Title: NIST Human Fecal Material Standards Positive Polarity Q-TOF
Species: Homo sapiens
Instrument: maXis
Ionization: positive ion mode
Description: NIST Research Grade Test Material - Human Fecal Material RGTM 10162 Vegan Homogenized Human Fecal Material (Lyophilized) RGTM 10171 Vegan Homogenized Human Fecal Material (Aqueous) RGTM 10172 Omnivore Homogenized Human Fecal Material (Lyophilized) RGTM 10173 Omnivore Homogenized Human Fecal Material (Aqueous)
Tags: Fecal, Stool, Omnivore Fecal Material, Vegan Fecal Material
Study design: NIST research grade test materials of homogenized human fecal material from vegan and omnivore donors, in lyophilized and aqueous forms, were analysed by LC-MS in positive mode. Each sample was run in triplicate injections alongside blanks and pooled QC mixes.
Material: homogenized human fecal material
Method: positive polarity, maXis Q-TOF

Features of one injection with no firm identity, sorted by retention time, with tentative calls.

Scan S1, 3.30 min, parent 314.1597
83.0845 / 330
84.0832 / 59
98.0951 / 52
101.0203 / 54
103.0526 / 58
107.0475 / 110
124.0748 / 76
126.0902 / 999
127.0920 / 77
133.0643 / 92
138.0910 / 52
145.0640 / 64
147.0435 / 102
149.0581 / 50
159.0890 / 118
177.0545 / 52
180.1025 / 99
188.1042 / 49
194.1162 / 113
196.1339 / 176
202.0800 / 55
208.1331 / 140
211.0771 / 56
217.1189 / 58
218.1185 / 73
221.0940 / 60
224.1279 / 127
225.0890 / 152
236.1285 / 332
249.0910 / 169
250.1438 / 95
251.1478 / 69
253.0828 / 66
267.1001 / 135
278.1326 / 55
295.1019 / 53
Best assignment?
By mass alone: 138.0910 C8H12NO+, 124.0748 C7H10NO+, 98.0951 C6H12N+, 83.0845 C6H11+.

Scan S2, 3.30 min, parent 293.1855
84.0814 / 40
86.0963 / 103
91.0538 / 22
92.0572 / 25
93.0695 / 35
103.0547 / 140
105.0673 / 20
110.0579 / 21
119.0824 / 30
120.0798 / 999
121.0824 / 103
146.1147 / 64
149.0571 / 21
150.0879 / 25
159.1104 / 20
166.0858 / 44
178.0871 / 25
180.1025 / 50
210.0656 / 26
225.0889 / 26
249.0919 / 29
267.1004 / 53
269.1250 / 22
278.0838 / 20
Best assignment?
C16H25N2O3+; most likely C16H24N2O3 as [M+H]+. No structure assigned. Likely class: Carboxylic acids and derivatives. This scan alone may not settle the call. Confidence 0.79.
Fragment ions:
  166.0858: C9H12NO2+
  86.0963: C5H12N+
Structure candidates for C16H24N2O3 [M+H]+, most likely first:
  COC(=O)C(Cc1ccccc1)NC(=O)C(N)CC(C)C 0.05
  2-(7-aminoheptanoylamino)-3-phenylpropanoic acid, NCCCCCCC(=O)NC(Cc1ccccc1)C(=O)O 0.03
  COC(=O)C(CC(C)C)NC(=O)C(N)Cc1ccccc1 0.03
  not listed 0.89

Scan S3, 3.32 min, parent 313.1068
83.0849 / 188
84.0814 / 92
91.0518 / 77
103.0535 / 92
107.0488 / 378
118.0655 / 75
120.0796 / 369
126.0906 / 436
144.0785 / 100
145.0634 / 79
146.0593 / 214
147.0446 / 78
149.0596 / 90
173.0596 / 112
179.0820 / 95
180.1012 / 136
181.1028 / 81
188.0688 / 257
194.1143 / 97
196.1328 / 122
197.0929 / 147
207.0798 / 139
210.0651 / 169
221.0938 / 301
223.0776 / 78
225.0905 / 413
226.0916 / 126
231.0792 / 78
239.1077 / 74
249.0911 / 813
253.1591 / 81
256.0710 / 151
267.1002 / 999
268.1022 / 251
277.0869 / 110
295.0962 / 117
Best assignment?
Losses from the precursor: CH2O2 to 267.1002. By mass alone: 126.0906 C7H12NO+, 107.0488 C7H7O+, 103.0535 C8H7+, 83.0849 C6H11+.

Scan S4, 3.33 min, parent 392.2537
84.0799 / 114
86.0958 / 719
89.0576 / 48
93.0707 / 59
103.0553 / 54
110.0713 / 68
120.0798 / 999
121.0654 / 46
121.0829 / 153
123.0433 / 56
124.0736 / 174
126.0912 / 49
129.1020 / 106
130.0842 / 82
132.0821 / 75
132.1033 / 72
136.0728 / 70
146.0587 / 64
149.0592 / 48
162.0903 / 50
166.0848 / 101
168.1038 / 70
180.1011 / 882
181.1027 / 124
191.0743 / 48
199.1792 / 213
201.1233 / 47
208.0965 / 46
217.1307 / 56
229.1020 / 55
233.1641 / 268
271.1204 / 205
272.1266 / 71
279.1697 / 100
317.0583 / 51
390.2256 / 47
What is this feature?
Tentatively Leu-Ile-Phe, CCC(C)C(NC(=O)C(N)CC(C)C)C(=O)NC(Cc1ccccc1)C(=O)O or a related isomer (C21H33N3O4, [M+H]+). Confidence 0.51.
Fragment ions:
  279.1697: C18H21N3+•
  233.1641: C14H21N2O+
  199.1792: C11H23N2O+
  180.1011: C10H14NO2+
  166.0848: C9H12NO2+
  162.0903: C10H12NO+
  149.0592: C9H9O2+
  146.0587: C9H8NO+
  129.1020: C6H13N2O+
  126.0912: C7H12NO+
  123.0433: C7H7O2+
  110.0713: C5H8N3+
  86.0958: C5H12N+
  84.0799: C5H10N+

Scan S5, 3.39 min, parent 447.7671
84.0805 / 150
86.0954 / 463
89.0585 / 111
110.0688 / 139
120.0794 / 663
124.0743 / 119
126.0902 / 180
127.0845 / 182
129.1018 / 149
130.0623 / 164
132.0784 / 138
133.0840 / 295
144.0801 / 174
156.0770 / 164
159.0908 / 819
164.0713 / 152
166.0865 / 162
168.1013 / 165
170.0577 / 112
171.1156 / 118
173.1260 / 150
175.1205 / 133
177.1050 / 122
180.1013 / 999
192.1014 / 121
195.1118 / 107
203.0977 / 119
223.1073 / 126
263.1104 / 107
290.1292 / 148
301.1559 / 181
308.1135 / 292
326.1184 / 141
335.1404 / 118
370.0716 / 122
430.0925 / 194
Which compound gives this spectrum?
By mass alone: 171.1156 C13H15+, 168.1013 C9H14NO2+, 159.0908 C10H11N2+, 144.0801 C10H10N+, 129.1018 C6H13N2O+, 89.0585 C4H9O2+, 86.0954 C5H12N+, 84.0805 C5H10N+. Often a marker: 159.0908 (tryptophan immonium), 86.0954 (leucine or isoleucine immonium), 84.0805 (lysine or pipecolate immonium); isomers are possible.

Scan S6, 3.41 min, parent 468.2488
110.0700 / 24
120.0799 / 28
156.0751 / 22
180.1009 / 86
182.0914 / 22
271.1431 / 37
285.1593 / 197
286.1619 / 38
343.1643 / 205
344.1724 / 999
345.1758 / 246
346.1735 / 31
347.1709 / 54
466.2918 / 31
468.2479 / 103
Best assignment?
Ion formula C26H34N3O5+; adduct and structure open. Possibly formed in the source.

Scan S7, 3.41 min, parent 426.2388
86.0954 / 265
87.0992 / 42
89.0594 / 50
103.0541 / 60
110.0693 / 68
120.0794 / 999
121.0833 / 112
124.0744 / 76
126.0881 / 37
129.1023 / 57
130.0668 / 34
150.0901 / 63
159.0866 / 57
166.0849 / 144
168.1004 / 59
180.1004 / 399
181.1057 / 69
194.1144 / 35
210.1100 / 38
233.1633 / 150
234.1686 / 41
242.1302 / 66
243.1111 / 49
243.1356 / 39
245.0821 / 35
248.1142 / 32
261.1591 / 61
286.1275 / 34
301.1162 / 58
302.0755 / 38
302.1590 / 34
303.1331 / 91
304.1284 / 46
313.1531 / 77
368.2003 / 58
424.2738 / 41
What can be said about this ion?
Tentatively Leu-Phe-Phe, CC(C)CC(N)C(=O)NC(Cc1ccccc1)C(=O)NC(Cc1ccccc1)C(=O)O or a related isomer (C24H31N3O4, [M+H]+). Likely class: Polypeptides. Confidence 0.51.
Fragment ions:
  313.1531: C18H21N2O3+
  301.1162: C16H17N2O4+
  243.1111: C14H15N2O2+
  233.1633: C14H21N2O+
  180.1004: C10H14NO2+
  168.1004: C9H14NO2+
  166.0849: C9H12NO2+
  150.0901: C9H12NO+
  124.0744: C7H10NO+
  103.0541: C8H7+
  86.0954: C5H12N+
Structure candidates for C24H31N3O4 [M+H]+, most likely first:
  Leu-Phe-Phe, CC(C)CC(N)C(=O)NC(Cc1ccccc1)C(=O)NC(Cc1ccccc1)C(=O)O 0.10
  Ile-Phe-Phe, CCC(C)C(N)C(=O)NC(Cc1ccccc1)C(=O)NC(Cc1ccccc1)C(=O)O 0.04
  not listed 0.86

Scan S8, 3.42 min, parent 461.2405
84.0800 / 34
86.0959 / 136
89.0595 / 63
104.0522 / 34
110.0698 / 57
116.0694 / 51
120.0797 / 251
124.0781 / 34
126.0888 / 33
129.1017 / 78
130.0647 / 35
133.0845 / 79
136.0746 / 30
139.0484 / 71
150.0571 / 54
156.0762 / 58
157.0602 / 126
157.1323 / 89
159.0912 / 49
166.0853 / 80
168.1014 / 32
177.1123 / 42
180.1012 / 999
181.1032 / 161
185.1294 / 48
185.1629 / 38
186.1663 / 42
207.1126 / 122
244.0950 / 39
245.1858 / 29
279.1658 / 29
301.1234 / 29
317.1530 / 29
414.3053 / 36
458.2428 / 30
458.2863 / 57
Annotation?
By mass alone: 157.1323 C8H17N2O+, 139.0484 C6H7N2O2+, 129.1017 C6H13N2O+, 116.0694 C5H10NO2+, 110.0698 C5H8N3+, 89.0595 C4H9O2+, 86.0959 C5H12N+.

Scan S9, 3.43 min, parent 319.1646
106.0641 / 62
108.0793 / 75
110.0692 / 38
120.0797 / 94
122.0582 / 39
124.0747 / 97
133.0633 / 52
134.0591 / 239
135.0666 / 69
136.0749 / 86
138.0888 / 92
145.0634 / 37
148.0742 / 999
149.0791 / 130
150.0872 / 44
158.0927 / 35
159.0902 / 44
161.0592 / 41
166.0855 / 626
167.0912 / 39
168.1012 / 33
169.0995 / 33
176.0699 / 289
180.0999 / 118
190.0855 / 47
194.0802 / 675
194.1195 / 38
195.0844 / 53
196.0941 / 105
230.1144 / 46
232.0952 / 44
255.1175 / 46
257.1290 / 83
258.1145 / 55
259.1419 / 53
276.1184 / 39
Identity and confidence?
C17H23N2O4+; most likely C17H22N2O4 as [M+H]+. No structure assigned. Confidence 0.84.
Fragment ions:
  259.1419: C15H19N2O2+ loss of C2H4O2
  232.0952: C13H14NO3+ loss of C4H9NO
  194.0802: C10H12NO3+
  190.0855: C11H12NO2+
  180.0999: C10H14NO2+
  176.0699: C10H10NO2+
  166.0855: C9H12NO2+
  161.0592: C10H9O2+
  159.0902: C10H11N2+
  148.0742: C9H10NO+
  136.0749: C8H10NO+
  134.0591: C8H8NO+
  133.0633: C9H9O+
  124.0747: C7H10NO+
  108.0793: C7H10N+
  106.0641: C7H8N+

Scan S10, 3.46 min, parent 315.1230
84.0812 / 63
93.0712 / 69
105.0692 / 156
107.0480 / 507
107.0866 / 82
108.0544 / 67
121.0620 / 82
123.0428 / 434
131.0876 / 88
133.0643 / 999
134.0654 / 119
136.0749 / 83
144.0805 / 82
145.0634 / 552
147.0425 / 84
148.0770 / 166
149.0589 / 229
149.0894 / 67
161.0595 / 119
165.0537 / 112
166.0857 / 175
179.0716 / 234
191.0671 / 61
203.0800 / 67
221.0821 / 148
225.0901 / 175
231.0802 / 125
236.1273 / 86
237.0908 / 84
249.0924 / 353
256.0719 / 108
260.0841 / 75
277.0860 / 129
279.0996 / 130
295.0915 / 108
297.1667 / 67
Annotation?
Ion formula probably C18H19O5+. Confidence 0.88.
Fragment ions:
  279.0996: C18H15O3+ loss of 2 H2O
  256.0719: C15H12O4+•
  225.0901: C15H13O2+ loss of C3H6O3
  165.0537: C9H9O3+
  149.0589: C9H9O2+
  147.0425: C9H7O2+
  145.0634: C10H9O+
  133.0643: C9H9O+
  123.0428: C7H7O2+
  107.0480: C7H7O+
  105.0692: C8H9+
Structure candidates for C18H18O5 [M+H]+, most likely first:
  6-Hydroxyenterolactone, O=C1OCC(Cc2cccc(O)c2)C1Cc1cc(O)ccc1O 0.05
  2'-Hydroxyenterolactone, O=C1OCC(Cc2cccc(O)c2O)C1Cc1cccc(O)c1 0.04
  7-Hydroxyenterolactone, O=C1OCC(Cc2cccc(O)c2)C1C(O)c1cccc(O)c1 0.03
  not listed 0.88

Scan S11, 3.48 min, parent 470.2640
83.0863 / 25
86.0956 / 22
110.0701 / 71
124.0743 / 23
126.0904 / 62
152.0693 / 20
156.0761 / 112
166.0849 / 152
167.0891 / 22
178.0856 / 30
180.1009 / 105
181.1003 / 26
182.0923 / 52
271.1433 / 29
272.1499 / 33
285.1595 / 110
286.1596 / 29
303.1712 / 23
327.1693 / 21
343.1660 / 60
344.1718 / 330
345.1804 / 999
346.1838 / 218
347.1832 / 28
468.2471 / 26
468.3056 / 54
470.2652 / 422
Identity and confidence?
By mass alone: 126.0904 C7H12NO+, 110.0701 C5H8N3+.

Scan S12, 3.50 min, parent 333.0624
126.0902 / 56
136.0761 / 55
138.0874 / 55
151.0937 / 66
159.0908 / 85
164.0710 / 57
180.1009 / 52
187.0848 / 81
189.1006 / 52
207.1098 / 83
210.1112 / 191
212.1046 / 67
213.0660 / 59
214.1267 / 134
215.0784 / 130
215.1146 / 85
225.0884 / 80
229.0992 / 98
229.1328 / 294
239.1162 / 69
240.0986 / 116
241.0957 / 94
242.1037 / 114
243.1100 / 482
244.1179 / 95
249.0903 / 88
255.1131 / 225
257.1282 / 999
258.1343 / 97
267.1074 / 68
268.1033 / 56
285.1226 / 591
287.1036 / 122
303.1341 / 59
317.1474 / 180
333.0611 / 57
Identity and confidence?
Ion formula C12H14N4NaO4S+; adduct and structure open. This ion alone may not settle the call. Some main peaks are unassigned, so the spectrum may be mixed.

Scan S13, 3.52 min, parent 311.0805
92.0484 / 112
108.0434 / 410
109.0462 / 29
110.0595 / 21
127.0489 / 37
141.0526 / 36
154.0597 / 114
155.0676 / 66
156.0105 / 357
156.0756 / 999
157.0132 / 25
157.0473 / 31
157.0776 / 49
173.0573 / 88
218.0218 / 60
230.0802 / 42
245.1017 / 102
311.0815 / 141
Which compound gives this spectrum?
[M+H]+ of C12H14N4O4S, probably Sulfadimethoxine, COc1cc(NS(=O)(=O)c2ccc(N)cc2)nc(OC)n1. Likely class: Benzene and substituted derivatives. Confidence 0.79.
Fragment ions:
  311.0815: C12H15N4O4S+ (precursor)
  245.1017: C12H13N4O2+ loss of H2O2S
  218.0218: C6H8N3O4S+ (*S(=O)(=O)Nc1cc(OC)nc(OC)n1)
  156.0756: C6H10N3O2+ (*Nc1cc(OC)nc(OC)n1)
  156.0105: C6H6NO2S+ (*S(=O)(=O)c1ccc(N)cc1)
  154.0597: C6H8N3O2+ (*Nc1cc(OC)nc(OC)n1)
  108.0434: C6H6NO+
  92.0484: C6H6N+ (*c1ccc(N)cc1)
Structure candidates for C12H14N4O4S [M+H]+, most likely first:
  Sulfadimethoxine, COc1cc(NS(=O)(=O)c2ccc(N)cc2)nc(OC)n1 0.79
  sulphamoprine, COc1cc(OC)nc(NS(=O)(=O)c2ccc(N)cc2)n1 0.09
  Sulfadoxine, COc1ncnc(NS(=O)(=O)c2ccc(N)cc2)c1OC 0.05
  not listed 0.07

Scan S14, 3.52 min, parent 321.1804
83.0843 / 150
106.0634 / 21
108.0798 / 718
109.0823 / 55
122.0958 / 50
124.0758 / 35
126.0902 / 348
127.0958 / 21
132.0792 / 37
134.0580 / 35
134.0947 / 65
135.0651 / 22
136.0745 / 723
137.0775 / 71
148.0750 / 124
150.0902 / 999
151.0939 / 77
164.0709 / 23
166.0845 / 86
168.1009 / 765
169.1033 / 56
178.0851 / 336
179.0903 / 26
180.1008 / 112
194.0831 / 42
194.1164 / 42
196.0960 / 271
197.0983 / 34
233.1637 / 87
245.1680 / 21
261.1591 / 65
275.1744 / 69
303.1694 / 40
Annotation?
C17H25N2O4+; most likely C17H24N2O4 as [M+H]+. No structure assigned. This scan alone may not settle the call. Confidence 0.84.
Fragment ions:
  303.1694: C17H23N2O3+ loss of H2O
  275.1744: C16H23N2O2+ loss of CH2O2
  233.1637: C14H21N2O+ loss of C3H4O3
  196.0960: C10H14NO3+
  194.1164: C11H16NO2+
  180.1008: C10H14NO2+
  178.0851: C10H12NO2+
  168.1009: C9H14NO2+
  166.0845: C9H12NO2+
  150.0902: C9H12NO+
  148.0750: C9H10NO+
  136.0745: C8H10NO+
  134.0947: C9H12N+
  126.0902: C7H12NO+
  122.0958: C8H12N+
  108.0798: C7H10N+
  83.0843: C6H11+

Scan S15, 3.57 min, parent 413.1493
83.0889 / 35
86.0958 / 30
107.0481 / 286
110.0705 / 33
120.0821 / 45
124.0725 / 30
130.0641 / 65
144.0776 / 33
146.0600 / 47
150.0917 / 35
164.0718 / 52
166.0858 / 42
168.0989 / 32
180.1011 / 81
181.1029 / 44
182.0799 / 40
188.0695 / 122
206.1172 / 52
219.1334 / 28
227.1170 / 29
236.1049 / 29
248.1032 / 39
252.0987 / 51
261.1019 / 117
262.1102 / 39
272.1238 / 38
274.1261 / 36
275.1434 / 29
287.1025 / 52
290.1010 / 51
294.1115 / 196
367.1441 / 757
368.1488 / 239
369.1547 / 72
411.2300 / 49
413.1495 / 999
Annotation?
Formula candidates: C22H22FN2O5+, score 0.16. By mass alone: 166.0858 C9H12NO2+, 130.0641 C9H8N+.

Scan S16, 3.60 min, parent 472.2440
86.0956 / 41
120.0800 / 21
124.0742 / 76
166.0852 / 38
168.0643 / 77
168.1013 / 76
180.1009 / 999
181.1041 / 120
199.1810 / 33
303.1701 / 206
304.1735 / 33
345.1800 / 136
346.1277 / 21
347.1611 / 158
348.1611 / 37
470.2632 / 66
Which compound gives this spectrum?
Formula candidates: C25H34N3O6+, score 0.35. By mass alone: 168.1013 C9H14NO2+, 168.0643 C8H10NO3+.
